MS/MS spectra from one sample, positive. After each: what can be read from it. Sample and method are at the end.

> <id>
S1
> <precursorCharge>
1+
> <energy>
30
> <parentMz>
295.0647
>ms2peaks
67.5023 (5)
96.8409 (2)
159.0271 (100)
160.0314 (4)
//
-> Best ion formula, uncertain: C10H8N8NaO2+. Eluted at 3.1 min.
Fragment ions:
- 159.0271: C5H4N4NaO+ (C5H4N4O lost)

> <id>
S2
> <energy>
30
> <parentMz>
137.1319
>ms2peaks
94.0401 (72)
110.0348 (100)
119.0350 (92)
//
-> Best ion formula, uncertain: C10H17+. The call may need more than this one scan. The spectrum may be mixed. Eluted at 3.1 min.

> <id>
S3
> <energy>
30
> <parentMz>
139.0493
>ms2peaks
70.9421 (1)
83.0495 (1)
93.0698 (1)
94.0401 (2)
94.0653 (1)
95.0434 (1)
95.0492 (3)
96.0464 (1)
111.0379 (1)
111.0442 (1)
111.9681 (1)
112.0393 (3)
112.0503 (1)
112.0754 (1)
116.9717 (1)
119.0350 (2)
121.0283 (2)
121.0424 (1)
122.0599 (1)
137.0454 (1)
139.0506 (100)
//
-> Composition C6H7N2O2+; not identified further. The spectrum may be mixed. Eluted at 3.1 min.

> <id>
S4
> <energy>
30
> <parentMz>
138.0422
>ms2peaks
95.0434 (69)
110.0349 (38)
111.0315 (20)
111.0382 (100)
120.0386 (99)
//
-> By mass alone: 110.0349 C4H4N3O+. The spectrum may be mixed. Eluted at 3.1 min.

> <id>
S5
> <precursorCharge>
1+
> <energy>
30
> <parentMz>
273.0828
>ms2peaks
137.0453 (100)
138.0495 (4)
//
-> Best ion formula, uncertain: C10H9N8O2+. A better scan would help confirm this. Eluted at 3.1 min.
Fragment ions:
- 137.0453: C5H5N4O+ (C5H4N4O lost)

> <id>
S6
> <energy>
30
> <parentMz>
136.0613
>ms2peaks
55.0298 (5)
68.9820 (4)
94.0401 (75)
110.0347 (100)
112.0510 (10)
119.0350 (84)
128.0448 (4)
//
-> Precursor loses NH3 to 119.0350. By mass alone: 119.0350 C5H3N4+, 94.0401 C4H4N3+. The spectrum may be mixed. Eluted at 3.1 min.

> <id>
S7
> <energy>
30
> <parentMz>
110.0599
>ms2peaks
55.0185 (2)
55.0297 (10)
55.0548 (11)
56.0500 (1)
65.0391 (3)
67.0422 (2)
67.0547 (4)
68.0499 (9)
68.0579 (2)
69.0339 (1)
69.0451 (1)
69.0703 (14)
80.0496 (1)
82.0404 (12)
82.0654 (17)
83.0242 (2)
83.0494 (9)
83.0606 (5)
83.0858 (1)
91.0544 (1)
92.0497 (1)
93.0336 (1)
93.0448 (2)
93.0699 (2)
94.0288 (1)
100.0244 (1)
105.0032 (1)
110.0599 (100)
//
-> C6H8NO+; most likely C6H7NO as [M+H]+. No structure assigned. The spectrum may be mixed. Eluted at 3.0 min.
Fragment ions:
- 110.0599: C6H8NO+ precursor
- 94.0288: C5H4NO+ (CH4 lost)
- 93.0336: C6H5O+ (NH3 lost)
- 83.0494: C5H7O+ (HCN lost)
- 82.0654: C5H8N+ (CO lost)
- 80.0496: C5H6N+ (CH2O lost)
- 69.0339: C4H5O+ (C2H3N lost)
- 68.0499: C4H6N+ (C2H2O lost)
- 67.0547: C5H7+ (HNCO lost)
- 65.0391: C5H5+ (CH3NO lost)
- 55.0548: C4H7+ (C2HNO lost)
- 55.0185: C3H3O+ (C3H5N lost)

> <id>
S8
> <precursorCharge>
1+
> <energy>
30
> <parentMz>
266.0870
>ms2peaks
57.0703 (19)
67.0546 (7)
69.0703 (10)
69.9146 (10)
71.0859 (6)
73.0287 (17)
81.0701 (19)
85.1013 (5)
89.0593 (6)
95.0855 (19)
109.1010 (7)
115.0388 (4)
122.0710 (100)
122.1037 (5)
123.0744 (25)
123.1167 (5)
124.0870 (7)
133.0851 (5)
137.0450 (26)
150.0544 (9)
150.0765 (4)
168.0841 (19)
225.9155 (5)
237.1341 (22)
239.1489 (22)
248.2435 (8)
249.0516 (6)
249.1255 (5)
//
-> Precursor loses C5H7NO3 to 137.0450. Ranked ion formulas (unconfirmed): C10H12N5O4+ (score 0.86, explains 62%). If right, neutral C10H11N5O4, [M+H]+. If C10H12N5O4+: peaks explained: 150.0544 C8H8NO2+, 137.0450 C5H5N4O+, 124.0870 C6H10N3+, 122.0710 C6H8N3+, 115.0388 C5H7O3+, 95.0855 C7H11+, 89.0593 C4H9O2+, 81.0701 C6H9+, 73.0287 C3H5O2+, 69.0703 C5H9+, 67.0546 C5H7+, 57.0703 C4H9+. Eluted at 3.0 min.

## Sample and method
Source: Homo sapiens
Run details: strain: RKO; genotype: SIRT3 knockdown (shSIRT3); time: 72 h pyruvate deprivation; method: positive mode, HSS T3 reversed phase; treatment: nicotinamide 10 mM for 6 h, then pyruvate deprivation; material: colorectal cancer cells
Dataset: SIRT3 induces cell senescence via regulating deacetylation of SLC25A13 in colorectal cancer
